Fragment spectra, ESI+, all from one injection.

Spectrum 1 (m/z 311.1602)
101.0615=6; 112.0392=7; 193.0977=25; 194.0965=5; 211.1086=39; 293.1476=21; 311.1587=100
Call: Precursor loses H2O to 293.1476. Low-mass fragments fit 112.0392 C5H6NO2+. RT = 2.6 min

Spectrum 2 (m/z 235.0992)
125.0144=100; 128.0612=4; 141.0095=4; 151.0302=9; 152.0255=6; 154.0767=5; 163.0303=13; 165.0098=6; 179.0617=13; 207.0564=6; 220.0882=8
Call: Formula candidates: C13H16ClN2+ 0.53. Top candidate: [M+H]+ of C13H15ClN2. Assuming C13H16ClN2+: main product ions: 179.0617 C11H12Cl+, 163.0303 C10H8Cl+, 152.0255 C8H7ClN+, 151.0302 C9H8Cl+, 125.0144 C7H6Cl+. RT = 2.8 min

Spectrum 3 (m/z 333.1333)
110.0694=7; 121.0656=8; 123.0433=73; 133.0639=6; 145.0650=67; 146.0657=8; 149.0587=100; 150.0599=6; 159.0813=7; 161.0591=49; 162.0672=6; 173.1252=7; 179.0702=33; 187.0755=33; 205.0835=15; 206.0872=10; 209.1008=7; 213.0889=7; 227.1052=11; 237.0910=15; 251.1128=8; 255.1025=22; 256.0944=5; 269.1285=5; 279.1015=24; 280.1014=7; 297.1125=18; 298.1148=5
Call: Best ion formula, uncertain: C18H21O6+. Confidence 0.85. RT = 3.0 min.
Assigned peaks: 123.0433: C7H7O2+ | 133.0639: C9H9O+ | 145.0650: C10H9O+ | 149.0587: C9H9O2+ | 161.0591: C10H9O2+ | 179.0702: C10H11O3+ | 187.0755: C12H11O2+ | 213.0889: C14H13O2+ | 227.1052: C15H15O2+ | 237.0910: C16H13O2+ | 279.1015: C18H15O3+ | 297.1125: C18H17O4+

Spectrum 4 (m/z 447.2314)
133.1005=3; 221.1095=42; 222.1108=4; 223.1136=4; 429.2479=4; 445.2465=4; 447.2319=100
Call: Low-mass fragments fit 133.1005 C10H13+. Formula candidates: C24H35N2O4S+ 0.22. RT = 4.6 min

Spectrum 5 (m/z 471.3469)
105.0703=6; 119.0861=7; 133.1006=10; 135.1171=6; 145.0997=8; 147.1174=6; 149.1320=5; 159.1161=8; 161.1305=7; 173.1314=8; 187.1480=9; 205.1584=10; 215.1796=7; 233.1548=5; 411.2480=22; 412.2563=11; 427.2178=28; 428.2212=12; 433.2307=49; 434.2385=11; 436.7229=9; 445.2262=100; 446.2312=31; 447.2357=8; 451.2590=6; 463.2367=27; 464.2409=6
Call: Low-mass fragments fit 173.1314 C13H17+, 159.1161 C12H15+, 149.1320 C11H17+, 145.0997 C11H13+, 135.1171 C10H15+, 133.1006 C10H13+, 105.0703 C8H9+. RT = 5.7 min

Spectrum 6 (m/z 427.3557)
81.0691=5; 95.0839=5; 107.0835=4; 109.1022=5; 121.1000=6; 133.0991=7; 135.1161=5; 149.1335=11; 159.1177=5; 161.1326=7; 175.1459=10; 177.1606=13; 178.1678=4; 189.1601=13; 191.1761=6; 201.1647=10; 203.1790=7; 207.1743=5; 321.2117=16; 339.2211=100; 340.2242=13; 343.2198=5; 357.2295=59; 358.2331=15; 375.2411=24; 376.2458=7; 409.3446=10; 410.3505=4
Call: Best ion formula, uncertain: C29H47O2+. This scan alone may not settle the call. Some main peaks are unassigned, so the spectrum may be mixed. RT = 7.2 min

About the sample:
Species: Mus musculus
Mass spectrometer: maXis
Study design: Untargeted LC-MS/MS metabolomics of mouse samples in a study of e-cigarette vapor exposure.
Run details: extract: methanol; method: C18 reversed-phase UHPLC, positive mode, maXis Impact
Data set: SEED - - E-cig
